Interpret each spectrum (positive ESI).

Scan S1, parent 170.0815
* 134.060	100 [C8H8NO+ (loss of 2 H2O)]
* 124.075	17 [C7H10NO+ (loss of CH2O2)]
* 152.073	14
* 106.067	8
* 135.063	8
* 107.073	6
* 79.054	6 [C6H7+ (loss of C2H5NO3)]
* 83.033	5
* 81.050	5
* 123.065	5
* 123.933	5
* 80.051	4 [C5H6N+ (loss of C3H6O3)]
* 94.063	4
* 104.078	4
Best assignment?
Best ion formula, uncertain: C8H12NO3+. This spectrum alone may not be enough to confirm it. Elutes at 32 s.

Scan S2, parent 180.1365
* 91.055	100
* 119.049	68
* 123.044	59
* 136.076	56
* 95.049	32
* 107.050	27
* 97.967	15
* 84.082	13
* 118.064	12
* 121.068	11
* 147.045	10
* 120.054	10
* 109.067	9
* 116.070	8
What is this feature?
Not annotated. Elutes at 41 s.

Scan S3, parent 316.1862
* 116.070	100 [C5H10NO2+]
* 128.108	32 [C7H14NO+]
* 217.119	28 [C9H17N2O4+ (loss of C5H9NO)]
* 173.127	18 [C8H17N2O2+]
* 117.075	12
* 136.931	12
* 181.103	12
* 227.105	11
* 86.096	11 [C5H12N+]
* 129.101	10
* 124.039	10 [C6H6NO2+]
* 138.091	10 [C8H12NO+]
* 164.158	9
* 237.123	9 [C12H17N2O3+ (loss of C2H9NO2)]
What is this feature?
Ion C14H26N3O5+, likely [M+H]+ of C14H25N3O5; structure open. Elutes at 87 s.
Chance of each structure for C14H25N3O5 [M+H]+: Thr-Val-Pro, CC(C)C(NC(=O)C(N)C(C)O)C(=O)N1CCCC1C(=O)O (0.21); Ser-Ile-Pro, CCC(C)C(NC(=O)C(N)CO)C(=O)N1CCCC1C(=O)O (0.10); Ser-Leu-Pro, CC(C)CC(NC(=O)C(N)CO)C(=O)N1CCCC1C(=O)O (0.09); Leu-Ser-Pro, CC(C)CC(N)C(=O)NC(CO)C(=O)N1CCCC1C(=O)O (0.08); Val-Thr-Pro, CC(C)C(N)C(=O)NC(C(=O)N1CCCC1C(=O)O)C(C)O (0.07); other (0.45)

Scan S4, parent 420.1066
* 120.081	100
* 162.022	37 [C5H8NO3S+]
* 179.048	35
* 166.087	33 [C9H12NO2+]
* 144.010	20
* 113.022	19
* 231.044	18
* 233.054	17 [C11H9N2O4+]
* 144.996	17 [C5H5O3S+]
* 116.018	16
* 291.069	15
* 142.027	14 [C6H6O4+•]
* 129.103	13
* 308.094	12
Which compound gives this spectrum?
Ion C15H22N3O9S+, likely [M+H]+ of C15H21N3O9S; structure open. Likely class: Carboxylic acids and derivatives. This scan alone may not settle the call. Elutes at 55 s.

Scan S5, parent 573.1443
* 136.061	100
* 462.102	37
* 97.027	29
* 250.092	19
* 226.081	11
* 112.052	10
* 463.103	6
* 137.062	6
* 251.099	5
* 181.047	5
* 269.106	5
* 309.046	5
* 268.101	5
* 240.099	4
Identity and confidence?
Tentatively Nc1ccn(C2OC(CO)C(O)C2OP(=O)(O)OCC2OC(n3cnc4c(N)ncnc43)C(O)C2O)c(=O)n1 or a related isomer (C19H25N8O11P, [M+H]+). Likely class: Pyrimidine nucleotides. Elutes at 79 s.
Chance of each structure for C19H25N8O11P [M+H]+: Nc1ccn(C2OC(COP(=O)(O)OC3C(CO)OC(n4cnc5c(N)ncnc54)C3O)C(O)C2O)c(=O)n1 (0.17); Nc1ccn(C2OC(COP(=O)(O)OC3C(O)C(CO)OC3n3cnc4c(N)ncnc43)C(O)C2O)c(=O)n1 (0.15); Nc1ccn(C2OC(CO)C(O)C2OP(=O)(O)OCC2OC(n3cnc4c(N)ncnc43)C(O)C2O)c(=O)n1 (0.13); CpA, Nc1ccn(C2OC(CO)C(OP(=O)(O)OCC3OC(n4cnc5c(N)ncnc54)C(O)C3O)C2O)c(=O)n1 (0.05); other (0.50)

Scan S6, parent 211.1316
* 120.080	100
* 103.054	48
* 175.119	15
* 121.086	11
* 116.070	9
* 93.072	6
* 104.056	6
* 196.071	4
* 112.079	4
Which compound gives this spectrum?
No annotation. Elutes at 102 s.

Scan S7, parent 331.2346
* 129.102	100
* 201.123	34 [C9H17N2O3+]
* 218.149	30 [C9H20N3O3+]
* 84.082	25 [C5H10N+]
* 86.097	11 [C5H12N+]
* 130.049	10 [C5H8NO3+]
* 147.113	8 [C6H15N2O2+]
* 85.083	7
* 147.076	6 [C5H11N2O3+]
* 184.097	5 [C9H14NO3+]
* 219.154	5
* 108.081	5 [C7H10N+]
* 130.088	5
* 152.072	4
Best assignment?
Tentatively Lys-Leu-Ala, CC(C)CC(NC(=O)C(N)CCCCN)C(=O)NC(C)C(=O)O or a related isomer (C15H30N4O4, [M+H]+). Elutes at 46 s.

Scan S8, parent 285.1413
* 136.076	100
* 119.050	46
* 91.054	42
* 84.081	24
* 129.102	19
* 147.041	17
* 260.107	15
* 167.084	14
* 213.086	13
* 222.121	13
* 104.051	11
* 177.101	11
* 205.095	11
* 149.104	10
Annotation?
Fragments with one fitting formula: 91.054 C7H7+, 84.081 C5H10N+. Elutes at 97 s.

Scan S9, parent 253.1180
* 120.081	100
* 121.084	21
* 207.117	14
* 103.054	13 [C8H7+]
* 166.087	11 [C9H12NO2+ (loss of C3H5NO2)]
* 117.071	10
* 110.075	8
* 83.061	8 [C4H7N2+]
* 83.930	8
* 129.102	8
* 163.143	8
* 114.089	8
* 162.087	7
* 84.080	7 [C5H10N+]
Which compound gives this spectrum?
Ion C12H17N2O4+, likely [M+H]+ of C12H16N2O4; structure open. Likely class: Carboxylic acids and derivatives. Elutes at 105 s.

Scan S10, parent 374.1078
* 198.076	100 [C9H12NO4+]
* 124.039	92 [C6H6NO2+]
* 163.038	43 [C9H7O3+]
* 201.122	18
* 106.029	14 [C6H4NO+]
* 141.018	12 [C6H5O4+]
* 145.031	10
* 180.067	10
* 113.022	9 [C5H5O3+]
* 135.042	8
* 125.043	8
* 112.050	8
* 199.077	6
* 156.103	6 [C8H14NO2+]
What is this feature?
Ion C15H20NO10+, likely [M+H]+ of C15H19NO10; structure open. Likely class: Organooxygen compounds. Elutes at 78 s.
Chance of each structure for C15H19NO10 [M+H]+: O=C(OCC(O)COC1OC(C(=O)O)C(O)C(O)C1O)c1cccnc1 (in silico) (0.16); O=C(OCC(CO)OC1OC(C(=O)O)C(O)C(O)C1O)c1cccnc1 (in silico) (0.07); other (0.77)

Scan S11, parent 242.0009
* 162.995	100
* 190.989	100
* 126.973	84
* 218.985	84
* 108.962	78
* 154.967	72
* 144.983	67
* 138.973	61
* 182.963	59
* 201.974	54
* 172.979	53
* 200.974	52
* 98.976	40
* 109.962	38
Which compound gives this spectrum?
Likely inorganic or metal-containing ion. Elutes at 14 s.

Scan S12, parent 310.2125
* 222.112	100 [C12H16NO3+ (loss of C4H12N2)]
* 123.043	82
* 121.064	77 [C8H9O+]
* 165.054	50 [C9H9O3+]
* 136.075	30 [C8H10NO+]
* 223.117	23
* 182.081	19 [C9H12NO3+]
* 100.075	15 [C5H10NO+]
* 166.061	15 [C7H8N3O2+]
* 147.042	15 [C7H5N3O+•]
* 119.049	14 [C8H7O+]
* 84.048	13
* 91.054	13 [C7H7+]
* 293.185	13 [C16H25N2O3+ (loss of NH3)]
Which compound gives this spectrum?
Best ion formula, uncertain: C16H28N3O3+. Elutes at 38 s.
Chance of each structure for C16H27N3O3 [M+H]+: NCCCNCCCCNC(=O)CCc1ccc(O)c(O)c1 (0.38); NCCCCNCCCNC(=O)CCc1ccc(O)c(O)c1 (0.13); other (0.49)

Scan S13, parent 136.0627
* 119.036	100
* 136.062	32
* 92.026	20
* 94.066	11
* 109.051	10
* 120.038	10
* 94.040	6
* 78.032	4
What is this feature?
Neutral losses: NH3 to 119.036, HCN to 109.051. Fragments with one fitting formula: 94.066 C6H8N+. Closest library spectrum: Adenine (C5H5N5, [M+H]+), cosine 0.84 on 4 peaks; too weak to name it. Elutes at 25 s.

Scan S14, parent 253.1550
* 123.044	100 [C7H7O2+]
* 236.128	19 [C13H18NO3+ (loss of NH3)]
* 165.055	18 [C9H9O3+ (loss of C4H12N2)]
* 124.047	11
* 137.056	10
* 237.134	5
* 125.045	4
What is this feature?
Ion C13H21N2O3+, likely [M+H]+ of C13H20N2O3; structure open. This scan alone may not settle the call. Elutes at 66 s.
Chance of each structure for C13H20N2O3 [M+H]+: N-(4-aminobutyl)-3-(3,4-dihydroxyphenyl)propanimidic acid, NCCCCNC(=O)CCc1ccc(O)c(O)c1 (0.15); other (0.85)

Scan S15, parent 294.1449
* 120.081	100
* 130.051	36 [C8H6N2+•]
* 103.056	33
* 178.051	24 [C9H8NO3+]
* 147.075	23 [C5H11N2O3+]
* 129.102	18
* 222.042	16
* 175.043	13
* 132.113	13 [C5H14N3O+]
* 93.073	12
* 113.011	12 [C4H3NO3+•]
* 171.076	12 [C7H11N2O3+]
* 91.054	12 [C7H7+]
* 142.097	12 [C6H12N3O+]
Which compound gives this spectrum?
Best ion formula, uncertain: C14H20N3O4+. Elutes at 61 s.
Chance of each structure for C14H19N3O4 [M+H]+: Phe-Gln, NC(=O)CCC(NC(=O)C(N)Cc1ccccc1)C(=O)O (0.20); Phenylalanyl-Gamma-glutamate, NC(CCC(=O)NC(=O)C(N)Cc1ccccc1)C(=O)O (0.06); NC(=O)C(Cc1ccccc1)NC(=O)CCC(N)C(=O)O (0.05); other (0.69)

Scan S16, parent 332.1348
* 136.062	100
* 152.071	56 [C8H10NO2+]
* 108.081	37 [C7H10N+]
* 314.124	11 [C14H20NO7+ (loss of H2O)]
* 124.076	10 [C7H10NO+]
* 134.060	8 [C8H8NO+]
* 137.064	8
* 98.984	7
* 119.035	5 [C4H7O4+]
* 332.133	5 [precursor]
* 330.061	4
* 121.063	4
What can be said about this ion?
The ion is C14H22NO8+. Elutes at 39 s.

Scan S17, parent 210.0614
* 111.008	100 [C5H3O3+ (loss of CH9NO4)]
* 139.002	73
* 129.018	24 [C5H5O4+ (loss of CH7NO3)]
* 87.008	12 [C3H3O3+]
* 140.006	11
* 115.004	9 [C4H3O4+ (loss of C2H9NO3)]
* 175.118	8
* 112.012	8
* 157.010	8
* 158.095	5
* 132.964	5
* 139.029	5
* 125.023	5
* 141.155	5
What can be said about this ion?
Ion C6H12NO7+, likely [M+NH4]+ of C6H8O7; structure open. This scan alone may not settle the call. Elutes at 29 s.
Chance of each structure for C6H8O7 [M+NH4]+: Citric acid, O=C(O)CC(O)(CC(=O)O)C(=O)O (0.39); other (0.61)

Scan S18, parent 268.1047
* 136.062	100 [C5H6N5+ protonated adenine]
* 120.081	68
* 103.054	10
* 137.063	6
* 121.084	6
What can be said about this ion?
Likely Adenosine, Nc1ncnc2c1ncn2C1OC(CO)C(O)C1O (C10H13N5O4, [M+H]+). Likely class: Purine nucleosides. Elutes at 54 s.
Chance of each structure for C10H13N5O4 [M+H]+: Adenosine, Nc1ncnc2c1ncn2C1OC(CO)C(O)C1O (0.80); other (0.20)

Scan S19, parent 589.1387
* 152.057	100 [C5H6N5O+]
* 112.050	48 [C4H6N3O+]
* 97.030	32
* 124.037	26
* 226.085	25
* 278.018	18
* 160.981	16
* 430.120	16
* 245.112	15
* 181.045	14 [C4H9N2O6+]
* 310.175	14
* 166.056	14
* 158.083	14
* 178.134	14 [C10H16N3+]
Best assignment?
Best ion formula, uncertain: C19H26N8O12P+. Elutes at 69 s.
Chance of each structure for C19H25N8O12P [M+H]+: Nc1ccn(C2OC(COP(=O)(O)OC3C(CO)OC(n4cnc5c(=O)[nH]c(N)nc54)C3O)C(O)C2O)c(=O)n1 (0.32); Nc1ccn(C2OC(COP(=O)(O)OCC3OC(n4cnc5c(=O)[nH]c(N)nc54)C(O)C3O)C(O)C2O)c(=O)n1 (0.08); Nc1ccn(C2OC(CO)C(OP(=O)(O)OCC3OC(n4cnc5c(=O)[nH]c(N)nc54)C(O)C3O)C2O)c(=O)n1 (0.06); Nc1ccn(C2OC(COP(=O)(O)OC3C(O)C(CO)OC3n3cnc4c(=O)[nH]c(N)nc43)C(O)C2O)c(=O)n1 (0.05); N=c1ccn(C2OC(CO)C(O)C2OP(=O)(O)OCC2OC(n3cnc4c(O)nc(=N)[nH]c43)C(O)C2O)c(O)n1 (0.04); other (0.45)

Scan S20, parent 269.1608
* 110.071	100 [C5H8N3+]
* 156.076	43 [C6H10N3O2+]
* 136.060	21
* 125.107	11 [C7H13N2+]
* 165.915	11
* 93.050	10
* 105.068	10
* 110.036	10 [C4H4N3O+]
* 96.997	9
* 180.042	9
* 84.081	9 [C5H10N+]
* 120.085	9
* 234.129	9
* 111.072	8
Which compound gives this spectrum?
Ion C12H21N4O3+, likely [M+H]+ of C12H20N4O3; structure open. Likely class: Carboxylic acids and derivatives. Elutes at 110 s.

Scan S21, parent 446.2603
* 152.056	100
* 129.102	91
* 240.135	58
* 120.080	28
* 371.227	17 [C17H31N4O5+ (loss of C2H5NO2)]
* 270.182	16 [C13H24N3O3+]
* 222.125	13
* 139.087	13 [C7H11N2O+]
* 130.107	11
* 84.081	11 [C5H10N+]
* 428.247	10 [C19H34N5O6+ (loss of H2O)]
* 353.220	10 [C17H29N4O4+ (loss of C2H7NO3)]
* 241.141	9
* 189.125	9 [C8H17N2O3+]
Annotation?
Best ion formula, uncertain: C19H36N5O7+. This spectrum alone may not be enough to confirm it. Elutes at 58 s.

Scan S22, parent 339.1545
* 160.076	100 [C10H10NO+]
* 161.076	16
* 322.126	10 [C16H20NO6+ (loss of NH3)]
* 136.062	5
* 189.121	5
* 160.110	5
Which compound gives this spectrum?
Best ion formula, uncertain: C16H23N2O6+. Elutes at 49 s.

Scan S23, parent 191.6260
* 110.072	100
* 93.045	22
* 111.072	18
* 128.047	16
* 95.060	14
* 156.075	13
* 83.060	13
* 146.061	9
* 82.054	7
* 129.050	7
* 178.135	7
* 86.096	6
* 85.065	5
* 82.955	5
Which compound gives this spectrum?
Unknown. Elutes at 109 s.

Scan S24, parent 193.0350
* 111.007	100 [C5H3O3+ (loss of CH6O4)]
* 139.001	45
* 129.016	18
* 115.001	14 [C4H3O4+ (loss of C2H6O3)]
* 87.007	9 [C3H3O3+]
* 88.016	6
* 89.013	6
* 145.854	5
* 84.085	5
* 149.073	5
* 129.066	5
* 130.024	4
* 157.009	4
* 148.057	4
Annotation?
Best ion formula, uncertain: C6H9O7+. Another ion of the same compound would help confirm this. Elutes at 29 s.

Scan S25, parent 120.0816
* 103.054	100 [C8H7+ (loss of NH3)]
* 91.056	44
* 120.081	43
* 118.066	33
* 102.046	20 [C8H6+•]
* 77.038	19 [C6H5+ (loss of C2H5N)]
* 92.058	15
* 104.057	14
* 117.056	7
* 91.073	6
* 104.080	6
* 93.065	5
Identity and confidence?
Best ion formula, uncertain: C8H10N+. This scan alone may not settle the call. Elutes at 57 s.

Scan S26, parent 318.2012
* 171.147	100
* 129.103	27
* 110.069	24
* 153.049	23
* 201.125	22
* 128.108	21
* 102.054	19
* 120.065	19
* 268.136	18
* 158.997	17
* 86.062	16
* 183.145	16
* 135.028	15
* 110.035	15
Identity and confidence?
Best ion formula, uncertain: C14H28N3O5+. This spectrum alone may not be enough to confirm it. Much of the strong signal is not assigned to this ion. Elutes at 64 s.

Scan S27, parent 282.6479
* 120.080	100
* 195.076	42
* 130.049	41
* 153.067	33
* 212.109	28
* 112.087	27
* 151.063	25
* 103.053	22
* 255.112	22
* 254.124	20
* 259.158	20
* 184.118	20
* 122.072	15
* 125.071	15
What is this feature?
No confident match or formula. Elutes at 83 s.

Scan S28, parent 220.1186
* 124.075	100 [C7H10NO+ (loss of C2H8O4)]
* 98.023	53 [C4H4NO2+]
* 95.049	46 [C6H7O+]
* 142.085	32 [C7H12NO2+ (loss of C2H6O3)]
* 202.107	26 [C9H16NO4+ (loss of H2O)]
* 184.093	23
* 96.081	19 [C6H10N+]
* 120.080	17
* 113.059	14 [C6H9O2+]
* 90.056	14 [C3H8NO2+]
* 112.077	13
* 94.065	13 [C6H8N+]
* 125.085	12
* 99.025	11
Best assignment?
Likely pantothenic acid, CC(C)(CO)C(O)C(=O)NCCC(=O)O (C9H17NO5, [M+H]+). Likely class: Organooxygen compounds. Elutes at 92 s.
Chance of each structure for C9H17NO5 [M+H]+: pantothenic acid, CC(C)(CO)C(O)C(=O)NCCC(=O)O (0.88); other (0.12)

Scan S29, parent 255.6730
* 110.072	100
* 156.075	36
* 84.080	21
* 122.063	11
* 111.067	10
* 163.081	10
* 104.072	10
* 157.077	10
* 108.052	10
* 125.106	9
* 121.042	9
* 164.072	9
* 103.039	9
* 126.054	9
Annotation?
No confident match or formula. Elutes at 84 s.

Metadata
Species: Solanum tuberosum
Instrument: maXis Impact
Preparation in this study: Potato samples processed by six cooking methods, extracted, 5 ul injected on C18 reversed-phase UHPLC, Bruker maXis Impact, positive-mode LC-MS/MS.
Material: potato tuber
Strain: Atlantic
Method: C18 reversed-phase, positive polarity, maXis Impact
Flesh color: White
Treatment: Baked
Study: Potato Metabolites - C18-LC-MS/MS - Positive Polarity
Tags: Potato metabolites
